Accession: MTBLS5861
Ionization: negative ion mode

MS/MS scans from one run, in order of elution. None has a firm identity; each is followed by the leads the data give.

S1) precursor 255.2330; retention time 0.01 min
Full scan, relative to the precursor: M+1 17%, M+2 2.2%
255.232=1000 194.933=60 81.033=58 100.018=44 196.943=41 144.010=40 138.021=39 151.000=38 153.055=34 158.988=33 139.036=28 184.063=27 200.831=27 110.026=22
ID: Not annotated.

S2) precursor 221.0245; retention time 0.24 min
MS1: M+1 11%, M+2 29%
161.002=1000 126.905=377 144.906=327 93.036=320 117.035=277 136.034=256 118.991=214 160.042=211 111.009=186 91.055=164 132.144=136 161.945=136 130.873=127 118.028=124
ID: Mass differences fit C2H4O2 to 161.002.

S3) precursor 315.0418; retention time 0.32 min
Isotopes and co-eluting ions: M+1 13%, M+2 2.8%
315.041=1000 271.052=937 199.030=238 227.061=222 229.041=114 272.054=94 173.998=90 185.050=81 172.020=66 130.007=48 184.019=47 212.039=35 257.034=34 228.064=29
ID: Tentative formulas, best first: C10H11N4O6S-, score 0.61. Top candidate: [M-H]- of C10H12N4O6S. Under C10H11N4O6S-: assigned ions: 271.052 C9H11N4O4S-, 229.041 C7H9N4O3S-, 227.061 C8H11N4O2S-, 185.050 C6H9N4OS-, 184.019 C6H6N3O2S-, 173.998 C4H4N3O3S-, 172.020 C5H6N3O2S-, 130.007 C3H4N3OS-. Mass differences fit CO2 to 271.052, C3H2O3 to 229.041.

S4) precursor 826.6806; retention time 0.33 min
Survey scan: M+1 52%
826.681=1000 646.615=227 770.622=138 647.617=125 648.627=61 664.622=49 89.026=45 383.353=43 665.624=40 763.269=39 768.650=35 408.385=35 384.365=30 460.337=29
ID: Ion C48H92NO9-, likely [M-H]- of C48H93NO9; structure open. Likely class: Sphingolipids.
Fragment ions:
- 826.681 C48H92NO9- precursor
- 770.622 C44H84NO9- (C4H8 lost)
- 665.624 C46H81O2- (C2H11NO7 lost)
- 664.622 C42H82NO4- (C6H10O5 lost)
- 648.627 C42H82NO3- (C6H10O6 lost)
- 647.617 C46H79O- (C2H13NO8 lost)
- 646.615 C42H80NO3- (C6H12O6 lost)
- 408.385 C26H50NO2-
- 384.365 C27H46N-
- 383.353 C24H47O3-
- 89.026 C3H5O3-

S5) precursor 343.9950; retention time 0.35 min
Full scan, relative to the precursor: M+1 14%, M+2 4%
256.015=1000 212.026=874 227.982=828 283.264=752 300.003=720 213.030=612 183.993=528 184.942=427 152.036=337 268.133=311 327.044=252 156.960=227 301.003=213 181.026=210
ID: Tentative formulas, best first: C8H12NO10P2-, score 0.39. Mass differences fit CO2 to 300.003.

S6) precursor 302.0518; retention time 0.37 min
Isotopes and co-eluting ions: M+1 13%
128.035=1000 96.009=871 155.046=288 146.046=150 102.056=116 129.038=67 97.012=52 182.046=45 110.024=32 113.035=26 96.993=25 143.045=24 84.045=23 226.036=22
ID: Ion C11H12NO9-, likely [M-H]- of C11H13NO9; structure open. Likely class: Carboxylic acids and derivatives.
Fragment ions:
- 182.046 C8H8NO4- (C3H4O5 lost)
- 146.046 C5H8NO4- (C6H4O5 lost)
- 128.035 C5H6NO3- (C6H6O6 lost)
- 102.056 C4H8NO2- (C7H4O7 lost)
- 96.009 C4H2NO2-
Structure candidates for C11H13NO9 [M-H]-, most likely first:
- O=C(O)CCC(C(=O)O)N1C(=O)CC(O)(CC(=O)O)C1=O 0.06
- O=C(O)C=C(CC(=O)O)C(=O)NC(CCC(=O)O)C(=O)O (in silico) 0.04
- O=C(O)CCC(NC(=O)CC1C(=O)OC1C(=O)O)C(=O)O (in silico) 0.04
- O=C(O)CCC(NC(=O)C1CC(=O)OC1C(=O)O)C(=O)O (in silico) 0.03
- none of these 0.83

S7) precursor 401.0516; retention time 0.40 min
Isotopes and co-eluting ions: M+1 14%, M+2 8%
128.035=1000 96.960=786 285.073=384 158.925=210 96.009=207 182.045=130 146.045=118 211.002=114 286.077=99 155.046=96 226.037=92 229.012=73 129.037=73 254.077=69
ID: Tentative formulas, best first: C15H17N2O7S2-, score 0.17.

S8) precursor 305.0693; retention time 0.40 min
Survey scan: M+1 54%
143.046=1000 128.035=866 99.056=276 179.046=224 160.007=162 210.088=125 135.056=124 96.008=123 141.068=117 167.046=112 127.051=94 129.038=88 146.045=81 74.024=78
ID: No confident match or formula.

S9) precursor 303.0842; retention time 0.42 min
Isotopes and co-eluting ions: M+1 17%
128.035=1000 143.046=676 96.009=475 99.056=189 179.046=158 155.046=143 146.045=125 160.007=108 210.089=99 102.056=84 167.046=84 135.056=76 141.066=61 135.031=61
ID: [M-H]- of C11H16N2O8; a weak lead is spaglumic acid, CC(=O)NC(CC(=O)O)C(=O)NC(CCC(=O)O)C(=O)O or something close to it.
Fragment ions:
- 179.046 C8H7N2O3- (C3H8O5 lost)
- 167.046 C7H7N2O3- (C4H8O5 lost)
- 155.046 C6H7N2O3- (C5H8O5 lost)
- 146.045 C5H8NO4- (C6H7NO4 lost)
- 143.046 C5H7N2O3- (C6H8O5 lost)
- 141.066 C6H9N2O2- (C5H6O6 lost)
- 135.056 C7H7N2O- (C4H8O7 lost)
- 135.031 C4H7O5- (C7H8N2O3 lost)
- 128.035 C5H6NO3- (C6H9NO5 lost)
- 102.056 C4H8NO2-
- 99.056 C4H7N2O-
- 96.009 C4H2NO2-
Structure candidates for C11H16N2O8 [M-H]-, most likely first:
- spaglumic acid, CC(=O)NC(CC(=O)O)C(=O)NC(CCC(=O)O)C(=O)O 0.53
- CC(=O)NC(CC(=O)NC(CCC(=O)O)C(=O)O)C(=O)O 0.18
- none of these 0.29

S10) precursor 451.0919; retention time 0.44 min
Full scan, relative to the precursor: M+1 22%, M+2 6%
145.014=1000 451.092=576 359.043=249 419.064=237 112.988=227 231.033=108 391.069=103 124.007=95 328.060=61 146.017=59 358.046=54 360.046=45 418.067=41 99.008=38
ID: Tentative formulas, best first: C21H15N4O8-, score 0.13. Mass differences fit CH4O to 419.064, C2H4O2 to 391.069.

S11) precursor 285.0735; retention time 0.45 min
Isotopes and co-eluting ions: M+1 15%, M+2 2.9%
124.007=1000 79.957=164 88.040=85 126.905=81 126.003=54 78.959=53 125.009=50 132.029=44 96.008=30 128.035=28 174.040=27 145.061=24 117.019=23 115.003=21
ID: The ion is C11H13N2O7-. A better scan would help confirm this. Some main peaks are unassigned, so the spectrum may be mixed.

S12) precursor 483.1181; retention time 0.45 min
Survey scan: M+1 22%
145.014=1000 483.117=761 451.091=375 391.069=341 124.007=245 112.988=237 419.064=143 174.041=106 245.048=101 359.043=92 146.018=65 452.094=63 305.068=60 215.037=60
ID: Best ion formula, uncertain: C21H23O13-.
Fragment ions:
- 483.117 C21H23O13- precursor
- 451.091 C20H19O12- (CH4O lost)
- 419.064 C19H15O11- (C2H8O2 lost)
- 391.069 C18H15O10- (C3H8O3 lost)
- 305.068 C15H13O7- (C6H10O6 lost)
- 245.048 C13H9O5-
- 145.014 C5H5O5-
- 112.988 C4HO4-

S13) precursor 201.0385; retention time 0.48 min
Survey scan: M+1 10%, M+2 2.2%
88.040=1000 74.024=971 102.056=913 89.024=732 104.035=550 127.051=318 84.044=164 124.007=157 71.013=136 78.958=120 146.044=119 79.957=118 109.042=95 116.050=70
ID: Tentative formulas, best first: C4H13N2O3S2-, score 0.08.

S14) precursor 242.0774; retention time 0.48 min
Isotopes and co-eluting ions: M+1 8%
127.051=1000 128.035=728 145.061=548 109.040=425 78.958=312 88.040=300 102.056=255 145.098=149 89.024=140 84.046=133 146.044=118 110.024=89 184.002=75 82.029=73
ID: Tentative formulas, best first: C9H12N3O5-, score 0.11.

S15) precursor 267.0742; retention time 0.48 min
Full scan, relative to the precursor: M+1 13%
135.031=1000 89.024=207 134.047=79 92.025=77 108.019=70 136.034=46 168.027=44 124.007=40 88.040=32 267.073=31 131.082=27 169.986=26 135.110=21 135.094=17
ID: [M-H]- of C10H12N4O5; best candidate, uncertain: Inosine, O=c1nc[nH]c2c1ncn2C1OC(CO)C(O)C1O.
Fragment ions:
- 267.073 C10H11N4O5- precursor
- 135.031 C5H3N4O- (C5H8O4 lost)
- 134.047 C4H8NO4- (C6H3N3O lost)
- 108.019 C4H2N3O- (C6H9NO4 lost)
- 92.025 C4H2N3- (C6H9NO5 lost)
- 89.024 C3H5O3- (C7H6N4O2 lost)
Structure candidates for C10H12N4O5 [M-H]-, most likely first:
- Inosine, O=c1nc[nH]c2c1ncn2C1OC(CO)C(O)C1O 0.58
- none of these 0.42
